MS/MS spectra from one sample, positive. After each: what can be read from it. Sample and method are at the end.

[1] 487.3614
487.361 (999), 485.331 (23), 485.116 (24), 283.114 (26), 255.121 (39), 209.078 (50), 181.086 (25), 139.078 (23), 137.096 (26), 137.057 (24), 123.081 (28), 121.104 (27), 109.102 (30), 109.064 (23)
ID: Low-mass fragments fit 123.081 C8H11O+, 109.102 C8H13+. Eluted at 349 s.

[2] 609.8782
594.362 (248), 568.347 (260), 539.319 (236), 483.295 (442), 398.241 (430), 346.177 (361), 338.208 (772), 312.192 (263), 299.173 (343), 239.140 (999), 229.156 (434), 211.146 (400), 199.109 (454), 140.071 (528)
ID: Low-mass fragments fit 140.071 C7H10NO2+. Eluted at 253 s.

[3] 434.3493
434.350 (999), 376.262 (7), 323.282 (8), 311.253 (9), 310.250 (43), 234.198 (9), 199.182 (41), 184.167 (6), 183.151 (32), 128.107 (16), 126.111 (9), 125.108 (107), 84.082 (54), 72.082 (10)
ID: Low-mass fragments fit 125.108 C7H13N2+, 84.082 C5H10N+. Eluted at 265 s.

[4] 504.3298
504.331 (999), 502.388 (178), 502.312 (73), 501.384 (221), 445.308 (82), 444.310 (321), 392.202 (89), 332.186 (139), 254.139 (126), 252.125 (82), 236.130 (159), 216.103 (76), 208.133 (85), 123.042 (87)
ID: Ion formula probably C27H47NNaO6+. Eluted at 370 s.
Peaks:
m/z 504.331 precursor
m/z 444.310 C25H43NNaO4+
m/z 332.186 C17H27NNaO4+
m/z 254.139 C13H20NO4+
m/z 252.125 C13H18NO4+
m/z 236.130 C13H18NO3+
m/z 216.103 C13H14NO2+
m/z 208.133 C10H19NNaO2+

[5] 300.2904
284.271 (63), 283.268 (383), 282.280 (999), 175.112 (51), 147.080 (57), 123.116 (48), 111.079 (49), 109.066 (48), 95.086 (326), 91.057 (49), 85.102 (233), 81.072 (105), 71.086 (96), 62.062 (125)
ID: Likely Palmitoylethanolamide, CCCCCCCCCCCCCCCC(=O)NCCO or a close isomer (C18H37NO2, [M+H]+). Likely class: Organonitrogen compounds. Eluted at 341 s.
Possible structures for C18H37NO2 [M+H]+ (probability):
70% Palmitoylethanolamide, CCCCCCCCCCCCCCCC(=O)NCCO
4% 2-aminoethyl hexadecanoate, CCCCCCCCCCCCCCCC(=O)OCCN
26% other
Peaks:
m/z 282.280 C18H36NO+
m/z 109.066 C7H9O+
m/z 95.086 C7H11+
m/z 85.102 C6H13+
m/z 71.086 C5H11+

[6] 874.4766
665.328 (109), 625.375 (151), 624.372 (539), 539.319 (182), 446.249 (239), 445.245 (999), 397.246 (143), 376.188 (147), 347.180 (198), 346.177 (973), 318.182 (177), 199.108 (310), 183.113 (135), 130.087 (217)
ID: Ion formula probably C50H68NO12+. Another ion of the same compound would help confirm this. Eluted at 284 s.

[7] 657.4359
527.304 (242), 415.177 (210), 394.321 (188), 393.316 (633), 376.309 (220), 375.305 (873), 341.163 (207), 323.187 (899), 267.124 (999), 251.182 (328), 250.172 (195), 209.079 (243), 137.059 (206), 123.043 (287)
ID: Likely formula C39H60O8 ([M+H]+, ion C39H61O8+). A better scan would help confirm this. Eluted at 364 s.
Possible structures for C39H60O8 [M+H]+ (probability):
28% CC(C)(C)c1cc(CCC(=O)OCC(CO)(CO)COC(=O)CCc2cc(C(C)(C)C)c(O)c(C(C)(C)C)c2)cc(C(C)(C)C)c1O
4% CC(C)(C)c1cc(CCC(=O)OCC(C)(COC(=O)CCc2cc(C(C)(C)C)c(O)c(C(C)(C)C)c2)C(O)O)cc(C(C)(C)C)c1O
68% other
Peaks:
m/z 527.304 C31H43O7+
m/z 415.177 C23H27O7+
m/z 393.316 C28H41O+
m/z 375.305 C28H39+
m/z 341.163 C17H25O7+
m/z 323.187 C18H27O5+
m/z 267.124 C14H19O5+
m/z 251.182 C19H23+
m/z 250.172 C19H22+•

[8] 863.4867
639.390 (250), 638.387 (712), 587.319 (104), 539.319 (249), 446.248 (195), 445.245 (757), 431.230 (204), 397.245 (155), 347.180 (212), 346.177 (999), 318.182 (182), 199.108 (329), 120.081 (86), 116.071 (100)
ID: Low-mass fragments fit 120.081 C8H10N+, 116.071 C5H10NO2+. Eluted at 283 s.

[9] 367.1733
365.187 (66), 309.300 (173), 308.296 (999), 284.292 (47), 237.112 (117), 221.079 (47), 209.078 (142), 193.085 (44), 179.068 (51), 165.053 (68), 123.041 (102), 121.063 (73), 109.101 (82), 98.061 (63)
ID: Ion formula probably C19H23N6S+. A better scan would help confirm this. Some main peaks are unassigned, so the spectrum may be mixed. Eluted at 369 s.

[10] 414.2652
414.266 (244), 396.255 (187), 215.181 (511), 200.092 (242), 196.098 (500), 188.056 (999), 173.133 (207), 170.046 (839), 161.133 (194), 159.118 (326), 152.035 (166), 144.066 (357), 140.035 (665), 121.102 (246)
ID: Likely formula C25H35NO4 ([M+H]+, ion C25H36NO4+). Eluted at 358 s.
Possible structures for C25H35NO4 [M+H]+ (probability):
48% Phomasetin, CC=CC=CC1C(C)=CC2CC(C)CCC2C1(C)C(O)=C1C(=O)C(CO)N(C)C1=O
16% Coniosetin, CC=CC=CC1C(C)=CC2CC(C)CCC2C1(C)C(O)=C1C(=O)C(C(C)O)N=C1O
36% other
Peaks:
m/z 414.266 precursor
m/z 396.255 C25H34NO3+
m/z 215.181 C16H23+
m/z 200.092 C9H14NO4+
m/z 196.098 C10H14NO3+
m/z 173.133 C13H17+
m/z 170.046 C7H8NO4+
m/z 161.133 C12H17+
m/z 159.118 C12H15+
m/z 152.035 C7H6NO3+
m/z 144.066 C6H10NO3+
m/z 140.035 C6H6NO3+
m/z 121.102 C9H13+

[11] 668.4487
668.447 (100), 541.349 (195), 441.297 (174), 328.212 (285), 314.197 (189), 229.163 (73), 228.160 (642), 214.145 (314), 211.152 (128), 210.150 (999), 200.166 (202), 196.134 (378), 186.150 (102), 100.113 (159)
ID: Tentatively CCC(C)C1C(=O)OC(C(C)C)C(=O)N(C)C(CC(C)C)C(=O)OC(C(C)C)C(=O)N(C)C(C(C)C)C(=O)OC(C(C)C)C(=O)N1C or a related isomer (C35H61N3O9, [M+H]+). Likely class: Peptidomimetics. Eluted at 352 s.
Possible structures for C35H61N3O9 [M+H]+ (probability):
30% Enniatin A1, CCC(C)C1C(=O)OC(C(C)C)C(=O)N(C)C(C(C)CC)C(=O)OC(C(C)C)C(=O)N(C)C(C(C)C)C(=O)OC(C(C)C)C(=O)N1C
7% CCC(C)C1C(=O)OC(C(C)C)C(=O)N(C)C(CC(C)C)C(=O)OC(C(C)C)C(=O)N(C)C(C(C)C)C(=O)OC(C(C)C)C(=O)N1C
4% Enniatin E, CCC(C)C1C(=O)OC(C(C)C)C(=O)N(C)C(C(C)C)C(=O)OC(C(C)C)C(=O)N(C)C(CC(C)C)C(=O)OC(C(C)C)C(=O)N1C
3% CCC(C)C1C(=O)OC(C(C)C)C(=O)N(C)C(C(C)C)C(=O)OC(C(C)C)C(=O)N(C)C(C(C)C)C(=O)OC(CC(C)C)C(=O)N1C
56% other
Peaks:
m/z 668.447 precursor
m/z 541.349 C28H49N2O8+
m/z 441.297 C23H41N2O6+
m/z 328.212 C17H30NO5+
m/z 314.197 C16H28NO5+
m/z 228.160 C12H22NO3+
m/z 214.145 C11H20NO3+
m/z 210.150 C12H20NO2+
m/z 200.166 C11H22NO2+
m/z 196.134 C11H18NO2+
m/z 186.150 C10H20NO2+
m/z 100.113 C6H14N+

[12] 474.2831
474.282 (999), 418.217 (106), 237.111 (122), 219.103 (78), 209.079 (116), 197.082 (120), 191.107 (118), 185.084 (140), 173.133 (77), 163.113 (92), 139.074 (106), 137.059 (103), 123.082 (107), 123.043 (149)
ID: Low-mass fragments fit 173.133 C13H17+, 163.113 C11H15O+, 123.082 C8H11O+. Eluted at 356 s.

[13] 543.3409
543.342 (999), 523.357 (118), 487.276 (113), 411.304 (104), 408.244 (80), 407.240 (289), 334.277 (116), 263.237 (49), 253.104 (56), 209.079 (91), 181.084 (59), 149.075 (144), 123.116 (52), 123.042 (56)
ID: No annotation. Eluted at 351 s.

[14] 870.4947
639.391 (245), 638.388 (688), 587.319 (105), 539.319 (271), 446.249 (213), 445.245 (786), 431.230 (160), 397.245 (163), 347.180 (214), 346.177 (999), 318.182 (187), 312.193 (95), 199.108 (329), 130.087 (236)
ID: Low-mass fragments fit 130.087 C6H12NO2+. Eluted at 296 s.

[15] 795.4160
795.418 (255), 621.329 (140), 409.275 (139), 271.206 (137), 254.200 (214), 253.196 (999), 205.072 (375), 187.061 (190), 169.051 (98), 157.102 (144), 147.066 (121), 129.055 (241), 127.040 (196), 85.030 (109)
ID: Low-mass fragments fit 157.102 C12H13+, 147.066 C6H11O4+, 127.040 C6H7O3+. Eluted at 262 s.

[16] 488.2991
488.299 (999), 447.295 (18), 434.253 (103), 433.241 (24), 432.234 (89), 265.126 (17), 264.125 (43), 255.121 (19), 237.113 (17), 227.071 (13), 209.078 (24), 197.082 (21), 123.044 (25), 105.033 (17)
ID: Ion formula probably C26H43NNaO6+. Eluted at 359 s.
Peaks:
m/z 488.299 precursor
m/z 434.253 C22H37NNaO6+
m/z 264.125 C14H18NO4+
m/z 255.121 C11H20NaO5+
m/z 237.113 C13H17O4+
m/z 227.071 C14H11O3+
m/z 197.082 C10H13O4+

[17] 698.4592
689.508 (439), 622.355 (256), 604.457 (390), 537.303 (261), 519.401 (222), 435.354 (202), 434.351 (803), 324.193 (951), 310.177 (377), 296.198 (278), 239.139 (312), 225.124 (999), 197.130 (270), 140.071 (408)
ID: Low-mass fragments fit 140.071 C7H10NO2+. Eluted at 256 s.

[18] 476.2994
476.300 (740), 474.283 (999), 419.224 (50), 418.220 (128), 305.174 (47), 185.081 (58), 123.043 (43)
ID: Ion formula probably C25H43NNaO6+. A better scan would help confirm this. Eluted at 354 s.

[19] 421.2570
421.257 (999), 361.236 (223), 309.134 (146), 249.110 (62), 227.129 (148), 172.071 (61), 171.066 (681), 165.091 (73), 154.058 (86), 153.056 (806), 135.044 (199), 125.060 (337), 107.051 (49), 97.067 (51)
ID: Ion formula probably C22H38NaO6+. Eluted at 367 s.
Peaks:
m/z 421.257 precursor
m/z 361.236 C20H34NaO4+
m/z 309.134 C14H22NaO6+
m/z 227.129 C12H19O4+
m/z 171.066 C8H11O4+
m/z 165.091 C10H13O2+
m/z 153.056 C8H9O3+
m/z 135.044 C8H7O2+
m/z 125.060 C7H9O2+

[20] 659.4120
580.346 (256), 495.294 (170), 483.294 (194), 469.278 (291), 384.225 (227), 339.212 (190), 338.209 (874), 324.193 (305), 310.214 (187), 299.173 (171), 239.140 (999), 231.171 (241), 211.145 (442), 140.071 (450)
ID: Low-mass fragments fit 140.071 C7H10NO2+. Eluted at 264 s.

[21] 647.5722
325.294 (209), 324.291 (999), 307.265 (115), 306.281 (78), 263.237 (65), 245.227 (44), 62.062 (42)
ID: Ion formula probably C40H75N2O4+. Eluted at 330 s.
Peaks:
m/z 324.291 C20H38NO2+
m/z 307.265 C20H35O2+
m/z 306.281 C20H36NO+
m/z 263.237 C18H31O+
m/z 245.227 C18H29+

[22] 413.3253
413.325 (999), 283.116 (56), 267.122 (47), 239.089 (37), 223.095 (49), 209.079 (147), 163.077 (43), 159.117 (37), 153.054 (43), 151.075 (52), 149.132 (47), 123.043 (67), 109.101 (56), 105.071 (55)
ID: Low-mass fragments fit 159.117 C12H15+, 149.132 C11H17+, 109.101 C8H13+, 105.071 C8H9+. Eluted at 368 s.

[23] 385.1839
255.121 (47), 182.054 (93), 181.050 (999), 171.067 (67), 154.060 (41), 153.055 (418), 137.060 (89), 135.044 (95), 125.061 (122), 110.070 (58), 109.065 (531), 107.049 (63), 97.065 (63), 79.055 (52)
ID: Low-mass fragments fit 125.061 C7H9O2+, 109.065 C7H9O+, 97.065 C6H9O+, 79.055 C6H7+. Eluted at 356 s.

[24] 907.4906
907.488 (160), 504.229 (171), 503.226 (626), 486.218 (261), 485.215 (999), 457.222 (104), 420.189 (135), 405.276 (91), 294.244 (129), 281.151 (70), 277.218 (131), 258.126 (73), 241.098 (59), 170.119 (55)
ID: Tentatively Aselacin C, CCCCCC=CC=CC(=O)CCCCCCCC(=O)NC(CCC(N)=O)C(=O)NC1C(=O)NCCC(=O)NC(Cc2c[nH]c3ccccc23)C(=O)NC(CO)C(=O)NCC(=O)OC1C or a related isomer (C46H66N8O11, [M+H]+). Eluted at 281 s.
Possible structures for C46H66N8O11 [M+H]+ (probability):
52% Aselacin C, CCCCCC=CC=CC(=O)CCCCCCCC(=O)NC(CCC(N)=O)C(=O)NC1C(=O)NCCC(=O)NC(Cc2c[nH]c3ccccc23)C(=O)NC(CO)C(=O)NCC(=O)OC1C
48% other
Peaks:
m/z 907.488 precursor
m/z 294.244 C18H32NO2+
m/z 281.151 C14H21N2O4+
m/z 277.218 C18H29O2+
m/z 258.126 C14H16N3O2+
m/z 241.098 C14H13N2O2+
m/z 170.119 C9H16NO2+

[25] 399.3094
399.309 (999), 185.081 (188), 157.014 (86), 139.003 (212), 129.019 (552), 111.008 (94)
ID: Ion formula probably C21H44NaO5+. Another ion of the same compound would help confirm this. Eluted at 340 s.

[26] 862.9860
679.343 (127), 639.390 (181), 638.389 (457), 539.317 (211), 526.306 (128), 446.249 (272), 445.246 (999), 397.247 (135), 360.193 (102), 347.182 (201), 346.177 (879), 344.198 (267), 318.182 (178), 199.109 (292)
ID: Unassigned. Eluted at 297 s.

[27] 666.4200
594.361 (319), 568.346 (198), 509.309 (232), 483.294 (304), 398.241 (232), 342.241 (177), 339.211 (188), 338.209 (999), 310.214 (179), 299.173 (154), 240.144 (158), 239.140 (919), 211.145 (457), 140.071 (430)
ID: Low-mass fragments fit 140.071 C7H10NO2+. Eluted at 272 s.

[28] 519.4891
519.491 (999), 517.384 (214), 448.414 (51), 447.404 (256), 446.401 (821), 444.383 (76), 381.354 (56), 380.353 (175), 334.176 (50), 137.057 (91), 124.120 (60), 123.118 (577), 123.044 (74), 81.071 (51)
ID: Likely formula C33H62N2O2 ([M+H]+, ion C33H63N2O2+). A better scan would help confirm this. Eluted at 367 s.
Possible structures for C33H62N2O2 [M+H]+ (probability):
13% CCCCCCCCCCCCCCCCCCCCC1CC(=O)N(C2CC(C)(C)NC(C)(C)C2)C1=O (in silico)
87% other
Peaks:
m/z 519.491 precursor
m/z 446.401 C29H52NO2+
m/z 380.353 C24H46NO2+
m/z 123.118 C9H15+
m/z 81.071 C6H9+

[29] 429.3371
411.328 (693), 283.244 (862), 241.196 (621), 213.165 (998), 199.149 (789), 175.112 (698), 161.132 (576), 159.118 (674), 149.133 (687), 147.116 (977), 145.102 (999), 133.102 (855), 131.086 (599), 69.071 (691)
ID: Likely formula C28H44O3 ([M+H]+, ion C28H45O3+). Likely class: Steroids and steroid derivatives. Eluted at 367 s.
Peaks:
m/z 411.328 C28H43O2+
m/z 283.244 C21H31+
m/z 241.196 C18H25+
m/z 213.165 C16H21+
m/z 199.149 C15H19+
m/z 175.112 C12H15O+
m/z 159.118 C12H15+
m/z 149.133 C11H17+
m/z 145.102 C11H13+
m/z 133.102 C10H13+
m/z 131.086 C10H11+
m/z 69.071 C5H9+

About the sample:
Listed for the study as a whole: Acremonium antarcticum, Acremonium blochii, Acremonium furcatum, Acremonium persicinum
Mass spectrometer: impact HD
Preparation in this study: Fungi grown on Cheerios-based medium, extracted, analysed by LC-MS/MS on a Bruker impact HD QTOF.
Medium: Cheerios-based medium
Method: LC-MS/MS, Bruker impact HD
Project: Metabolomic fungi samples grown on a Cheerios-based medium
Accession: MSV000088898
